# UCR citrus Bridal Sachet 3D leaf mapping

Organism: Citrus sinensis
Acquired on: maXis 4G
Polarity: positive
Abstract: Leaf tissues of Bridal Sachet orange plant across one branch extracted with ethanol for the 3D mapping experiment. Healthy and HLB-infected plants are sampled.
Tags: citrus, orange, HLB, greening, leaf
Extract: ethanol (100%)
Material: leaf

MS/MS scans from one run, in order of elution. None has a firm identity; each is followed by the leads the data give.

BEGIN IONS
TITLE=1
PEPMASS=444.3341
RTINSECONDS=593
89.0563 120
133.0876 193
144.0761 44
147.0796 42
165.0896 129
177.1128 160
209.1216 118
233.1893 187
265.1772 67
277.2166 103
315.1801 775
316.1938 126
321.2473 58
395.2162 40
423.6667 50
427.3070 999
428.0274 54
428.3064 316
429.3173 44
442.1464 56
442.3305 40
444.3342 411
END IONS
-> [M+NH4]+ of C24H42O6, probably CC(C)(C)CC(C)(C)c1ccc(OCCOCCOCCOCCOCCO)cc1.
Possible structures for C24H42O6 [M+NH4]+ (probability): 0.72 CC(C)(C)CC(C)(C)c1ccc(OCCOCCOCCOCCOCCO)cc1 | 0.05 CCCCCC(C)(C)c1ccc(OCCOCCOCCOCCOCCO)cc1 | 0.23 none of these
Peak assignments: m/z 147.0796 C10H11O+ | m/z 165.0896 C10H13O2+ | m/z 233.1893 C16H25O+ from *CCOc1ccc(C(C)(C)CC(C)(C)C)cc1 | m/z 315.1801 C16H27O6+ from *c1ccc(OCCOCCOCCOCCOCCO)cc1 | m/z 427.3070 C24H43O6+ (NH3 lost)

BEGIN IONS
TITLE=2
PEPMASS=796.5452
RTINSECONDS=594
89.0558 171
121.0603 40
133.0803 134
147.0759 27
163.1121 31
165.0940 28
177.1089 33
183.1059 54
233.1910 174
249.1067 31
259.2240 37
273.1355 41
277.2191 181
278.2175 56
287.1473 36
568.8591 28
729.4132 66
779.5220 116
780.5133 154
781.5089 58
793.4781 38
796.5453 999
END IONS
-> Tentative composition C40H78NO14+. This scan alone may not settle the call.

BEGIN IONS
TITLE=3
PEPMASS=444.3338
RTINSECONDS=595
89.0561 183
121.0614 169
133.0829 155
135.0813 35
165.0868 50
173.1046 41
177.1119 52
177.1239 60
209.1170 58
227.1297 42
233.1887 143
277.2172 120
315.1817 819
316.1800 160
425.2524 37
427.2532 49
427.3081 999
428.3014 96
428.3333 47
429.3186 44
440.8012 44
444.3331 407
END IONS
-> The ion is C24H46NO6+. This scan alone may not settle the call.

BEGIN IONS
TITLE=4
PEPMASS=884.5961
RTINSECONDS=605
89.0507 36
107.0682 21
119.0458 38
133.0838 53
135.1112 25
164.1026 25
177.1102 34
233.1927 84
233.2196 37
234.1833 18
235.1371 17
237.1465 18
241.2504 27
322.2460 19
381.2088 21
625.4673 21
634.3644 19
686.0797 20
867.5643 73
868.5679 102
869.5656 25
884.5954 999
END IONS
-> Mass differences fit NH3 to 867.5643. Small ions: 135.1112 C5H15N2O2+.

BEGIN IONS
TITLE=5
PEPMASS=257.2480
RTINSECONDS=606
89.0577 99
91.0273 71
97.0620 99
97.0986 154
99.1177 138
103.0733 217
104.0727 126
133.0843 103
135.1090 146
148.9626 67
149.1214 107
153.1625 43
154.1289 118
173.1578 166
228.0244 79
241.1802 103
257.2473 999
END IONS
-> C16H33O2+; most likely C16H32O2 as [M+H]+. No structure assigned. Much of the strong signal is not assigned to this ion.

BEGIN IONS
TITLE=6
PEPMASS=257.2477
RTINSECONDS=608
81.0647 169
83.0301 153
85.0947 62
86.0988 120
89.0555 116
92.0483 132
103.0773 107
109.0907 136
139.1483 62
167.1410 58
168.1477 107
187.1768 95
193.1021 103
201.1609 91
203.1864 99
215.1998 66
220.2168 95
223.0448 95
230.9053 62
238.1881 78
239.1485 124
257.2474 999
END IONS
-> The ion is C16H33O2+. This scan alone may not settle the call.

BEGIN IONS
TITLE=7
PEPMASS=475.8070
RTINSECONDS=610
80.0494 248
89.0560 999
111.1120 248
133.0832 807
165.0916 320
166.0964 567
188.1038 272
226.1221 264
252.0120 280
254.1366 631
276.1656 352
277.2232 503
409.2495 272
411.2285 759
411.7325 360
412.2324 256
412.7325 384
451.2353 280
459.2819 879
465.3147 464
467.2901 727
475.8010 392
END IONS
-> Small ions: 80.0494 C5H6N+.

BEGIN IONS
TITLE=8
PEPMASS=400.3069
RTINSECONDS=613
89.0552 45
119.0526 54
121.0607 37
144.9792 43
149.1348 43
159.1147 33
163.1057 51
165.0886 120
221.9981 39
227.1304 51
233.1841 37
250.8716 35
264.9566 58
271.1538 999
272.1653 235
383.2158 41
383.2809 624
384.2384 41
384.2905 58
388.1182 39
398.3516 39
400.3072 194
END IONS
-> Tentatively Triton X-45(n=4), CC(C)(C)CC(C)(C)c1ccc(OCCOCCOCCOCCO)cc1 (C22H38O5, [M+NH4]+). This scan alone may not settle the call.
Possible structures for C22H38O5 [M+NH4]+ (probability): 0.52 Triton X-45(n=4), CC(C)(C)CC(C)(C)c1ccc(OCCOCCOCCOCCO)cc1 | 0.48 none of these
Peak assignments: m/z 271.1538 C14H23O5+ | m/z 383.2809 C22H39O5+ (NH3 lost) | m/z 400.3072 C22H42NO5+ (precursor)
